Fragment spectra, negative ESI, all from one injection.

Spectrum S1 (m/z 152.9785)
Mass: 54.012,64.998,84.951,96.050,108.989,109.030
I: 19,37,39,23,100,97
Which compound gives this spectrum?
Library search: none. No formula scored well. Neutral losses: CO2 to 108.989. The spectrum may be mixed. Observed at 659 s. CE 40.

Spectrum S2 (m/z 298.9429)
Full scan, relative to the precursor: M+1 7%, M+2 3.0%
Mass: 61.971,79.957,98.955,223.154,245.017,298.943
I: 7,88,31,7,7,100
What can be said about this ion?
Reads as inorganic or metal-containing ion. Observed at 671 s. CE 40.

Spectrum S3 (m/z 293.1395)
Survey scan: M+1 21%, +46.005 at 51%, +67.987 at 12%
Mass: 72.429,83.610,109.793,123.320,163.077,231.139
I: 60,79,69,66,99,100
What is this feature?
Likely formula C16H22O5 ([M-H]-, ion C16H21O5-). Some main peaks are unassigned, so the spectrum may be mixed. Observed at 631 s. CE 40.

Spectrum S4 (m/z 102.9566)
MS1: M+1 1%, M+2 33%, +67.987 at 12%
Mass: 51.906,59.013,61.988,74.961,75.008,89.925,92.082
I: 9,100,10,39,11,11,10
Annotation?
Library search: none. No formula scored well. Neutral losses: CO to 74.961. Observed at 649 s. CE 40.

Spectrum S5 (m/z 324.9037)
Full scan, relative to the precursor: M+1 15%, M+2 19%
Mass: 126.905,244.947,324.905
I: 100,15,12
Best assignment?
Reads as inorganic or metal-containing ion. Observed at 650 s. CE 40.

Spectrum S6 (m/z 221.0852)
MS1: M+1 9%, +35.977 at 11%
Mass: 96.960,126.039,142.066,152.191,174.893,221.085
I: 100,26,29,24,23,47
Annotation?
Tentative composition C9H17O4S-. Observed at 634 s. CE 40.

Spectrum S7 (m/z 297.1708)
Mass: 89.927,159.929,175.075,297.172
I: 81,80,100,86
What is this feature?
Tentative composition C16H25O5-. Some main peaks are unassigned, so the spectrum may be mixed. Observed at 659 s. CE 40.

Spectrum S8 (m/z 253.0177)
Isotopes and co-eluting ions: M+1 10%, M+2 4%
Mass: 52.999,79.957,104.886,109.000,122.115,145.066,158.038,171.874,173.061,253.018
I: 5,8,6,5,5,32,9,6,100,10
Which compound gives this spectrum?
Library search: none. Tentative formulas, best first: C11H9O5S- (score 0.84, explains 42%). If right, neutral C11H10O5S, [M-H]-. Assuming C11H9O5S-: main product ions: 173.061 C11H9O2-, 145.066 C10H9O-. Neutral losses: SO3 to 173.061. Observed at 646 s. CE 40.

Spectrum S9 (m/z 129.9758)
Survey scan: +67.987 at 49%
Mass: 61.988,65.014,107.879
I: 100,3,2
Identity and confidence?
Reads as inorganic or metal-containing ion. Observed at 666 s. CE 40.

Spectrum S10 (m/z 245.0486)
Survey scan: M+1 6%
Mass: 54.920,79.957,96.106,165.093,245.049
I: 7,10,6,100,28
ion: -,-,-,C10H13O2-,C10H13O5S- precursor
Identity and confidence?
Tentative composition C10H13O5S-. Observed at 634 s. CE 40.

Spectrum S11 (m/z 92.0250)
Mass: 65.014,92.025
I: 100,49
ion: C3HN2-,C4H2N3- precursor
Annotation?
Likely formula C4H3N3 ([M-H]-, ion C4H2N3-). A better scan would help confirm this. The spectrum may be mixed. Observed at 647 s. CE 40.

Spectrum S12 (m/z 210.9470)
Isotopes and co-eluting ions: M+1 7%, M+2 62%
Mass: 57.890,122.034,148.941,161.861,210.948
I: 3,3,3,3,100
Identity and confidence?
Reads as inorganic or metal-containing ion. Observed at 660 s. CE 40.

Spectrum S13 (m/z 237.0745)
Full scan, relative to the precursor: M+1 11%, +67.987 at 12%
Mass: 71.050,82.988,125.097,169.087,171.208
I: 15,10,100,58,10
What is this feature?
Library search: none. No formula scored well. Observed at 674 s. CE 40.

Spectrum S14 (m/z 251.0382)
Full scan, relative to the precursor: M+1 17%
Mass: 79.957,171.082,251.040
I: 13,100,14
ion: -,C12H11O-,C12H11O4S- precursor
Annotation?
Likely formula C12H12O4S ([M-H]-, ion C12H11O4S-). Observed at 653 s. CE 40.

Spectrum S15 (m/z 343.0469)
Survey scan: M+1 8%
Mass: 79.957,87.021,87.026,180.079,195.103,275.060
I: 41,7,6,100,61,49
ion: -,-,-,C10H12O3-•,C11H15O3-,C11H15O6S-
Which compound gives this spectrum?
Likely formula C11H16O6S ([M-H+HCOONa]-, ion C12H16NaO8S-). Another ion of the same compound would help confirm this. Observed at 682 s. CE 40.

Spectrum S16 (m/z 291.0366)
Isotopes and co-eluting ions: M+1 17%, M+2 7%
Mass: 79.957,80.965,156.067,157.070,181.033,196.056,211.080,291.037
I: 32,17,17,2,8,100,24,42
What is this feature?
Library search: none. Tentative formulas, best first: C11H15O5S2- (score 0.64, explains 80%). If right, neutral C11H16O5S2, [M-H]-. Assuming C11H15O5S2-: peaks explained: 211.080 C11H15O2S-, 181.033 C9H9O2S-, 80.965 HO3S-. Neutral losses: SO3 to 211.080. Observed at 652 s. CE 40.

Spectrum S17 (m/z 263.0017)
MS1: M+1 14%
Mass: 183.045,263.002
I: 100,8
ion: C12H7O2-,C12H7O5S- precursor
Best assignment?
Likely formula C12H8O5S ([M-H]-, ion C12H7O5S-). Observed at 653 s. CE 40.

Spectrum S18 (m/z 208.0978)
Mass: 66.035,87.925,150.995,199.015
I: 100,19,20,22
ion: C4H4N-,-,-,-
Best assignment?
Likely formula C11H15NO3 ([M-H]-, ion C11H14NO3-). The spectrum may be mixed. Observed at 661 s. CE 40.

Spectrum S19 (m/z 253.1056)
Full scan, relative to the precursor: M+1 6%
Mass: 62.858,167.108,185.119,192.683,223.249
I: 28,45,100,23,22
ion: -,C10H15O2-,C10H17O3-,-,-
What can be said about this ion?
Tentatively the lipid FA 10:1;O (C10H18O3, [M-H+HCOONa]-). Another ion of the same compound would help confirm this. Observed at 674 s. CE 40.

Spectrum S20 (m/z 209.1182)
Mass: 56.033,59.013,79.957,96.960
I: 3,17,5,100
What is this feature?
The ion is C12H17O3-. Some main peaks are unassigned, so the spectrum may be mixed. The spectrum may be mixed. Observed at 641 s. CE 40.

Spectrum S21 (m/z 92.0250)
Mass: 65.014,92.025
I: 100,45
ion: C3HN2-,C4H2N3- precursor
What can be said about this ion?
Likely formula C4H3N3 ([M-H]-, ion C4H2N3-). A better scan would help confirm this. The spectrum may be mixed. Observed at 686 s. CE 40.
Ranked candidates for C4H3N3 [M-H]-: 2-(aminomethylidene)propanedinitrile, N#CC(C#N)=CN: 0.43 | 2-aminobut-2-enedinitrile, N#CC=C(N)C#N: 0.04 | 1H-pyrazole-4-carbonitrile, N#Cc1cn[nH]c1: 0.03 | not listed: 0.50

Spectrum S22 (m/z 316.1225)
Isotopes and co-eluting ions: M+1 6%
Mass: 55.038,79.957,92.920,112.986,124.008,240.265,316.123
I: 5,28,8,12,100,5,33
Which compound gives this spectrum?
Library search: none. Tentative formulas, best first: C14H22NO5S- (score 0.46, explains 58%). Observed at 648 s. CE 40.

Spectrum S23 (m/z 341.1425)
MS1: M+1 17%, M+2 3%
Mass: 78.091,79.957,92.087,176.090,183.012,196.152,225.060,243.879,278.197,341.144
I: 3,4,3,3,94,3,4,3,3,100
ion: -,-,-,-,C8H7O3S-,-,C11H13O3S-,-,-,C17H25O5S- precursor
Identity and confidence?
Likely formula C17H26O5S ([M-H]-, ion C17H25O5S-). Observed at 658 s. CE 40.
Ranked candidates for C17H26O5S [M-H]-: 9-(4-sulfophenyl)undecanoic acid, CCC(CCCCCCCC(=O)O)c1ccc(S(=O)(=O)O)cc1: 0.46 | 10-(4-sulfophenyl)undecanoic acid, CC(CCCCCCCCC(=O)O)c1ccc(S(=O)(=O)O)cc1: 0.19 | 7-(4-sulfophenyl)undecanoic acid, CCCCC(CCCCCC(=O)O)c1ccc(S(=O)(=O)O)cc1: 0.04 | 6-(4-sulfophenyl)undecanoic acid, CCCCCC(CCCCC(=O)O)c1ccc(S(=O)(=O)O)cc1: 0.03 | not listed: 0.28

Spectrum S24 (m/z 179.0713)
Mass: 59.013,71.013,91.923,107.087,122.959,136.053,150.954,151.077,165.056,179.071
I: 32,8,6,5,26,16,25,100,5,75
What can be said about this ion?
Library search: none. No formula scored well. Neutral losses: CO to 151.077. The spectrum may be mixed. Observed at 668 s. CE 40.

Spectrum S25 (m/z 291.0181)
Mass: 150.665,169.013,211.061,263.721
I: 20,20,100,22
ion: -,C7H5O5-,C10H11O5-,-
Identity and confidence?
Tentative composition C10H11O8S-. Observed at 636 s. CE 40.

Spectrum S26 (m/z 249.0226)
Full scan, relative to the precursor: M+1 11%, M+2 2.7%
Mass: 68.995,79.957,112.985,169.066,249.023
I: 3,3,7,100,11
ion: -,-,-,C12H9O-,C12H9O4S- precursor
What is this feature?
Likely formula C12H10O4S ([M-H]-, ion C12H9O4S-). Observed at 648 s. CE 40.
Ranked candidates for C12H10O4S [M-H]-: (4-phenylphenyl) hydrogen sulfate, O=S(=O)(O)Oc1ccc(-c2ccccc2)cc1: 0.40 | (3-phenylphenyl) hydrogen sulfate, O=S(=O)(O)Oc1cccc(-c2ccccc2)c1: 0.08 | not listed: 0.52

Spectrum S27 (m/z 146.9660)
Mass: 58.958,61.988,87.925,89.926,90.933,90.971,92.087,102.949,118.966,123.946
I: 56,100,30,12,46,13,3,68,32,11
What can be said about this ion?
Reads as inorganic or metal-containing ion. The spectrum may be mixed. Observed at 670 s. CE 40.

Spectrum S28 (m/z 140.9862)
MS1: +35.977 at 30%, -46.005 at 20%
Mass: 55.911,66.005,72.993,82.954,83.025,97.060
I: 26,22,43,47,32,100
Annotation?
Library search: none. No formula scored well. Observed at 667 s. CE 40.

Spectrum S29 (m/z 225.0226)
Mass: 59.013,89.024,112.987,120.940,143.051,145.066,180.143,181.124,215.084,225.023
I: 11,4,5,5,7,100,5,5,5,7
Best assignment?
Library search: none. Tentative formulas, best first: C10H9O4S- (score 0.78, explains 42%). If right, neutral C10H10O4S, [M-H]-. Assuming C10H9O4S-: fragment formulas: 145.066 C10H9O-, 143.051 C10H7O-, 89.024 C3H5O3-, 59.013 C2H3O2-. Neutral losses: SO3 to 145.066. The spectrum may be mixed. Observed at 634 s. CE 40.

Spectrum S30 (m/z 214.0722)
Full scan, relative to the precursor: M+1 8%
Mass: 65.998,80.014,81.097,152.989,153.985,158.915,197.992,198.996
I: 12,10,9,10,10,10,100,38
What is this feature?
The ion is C9H12NO5-. A better scan would help confirm this. Some main peaks are unassigned, so the spectrum may be mixed. Observed at 672 s. CE 40.

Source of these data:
Sample origin: Canis lupus familiaris
Mass spectrometer: Thermo Q Exactive Orbitrap
Material: serum
Sample: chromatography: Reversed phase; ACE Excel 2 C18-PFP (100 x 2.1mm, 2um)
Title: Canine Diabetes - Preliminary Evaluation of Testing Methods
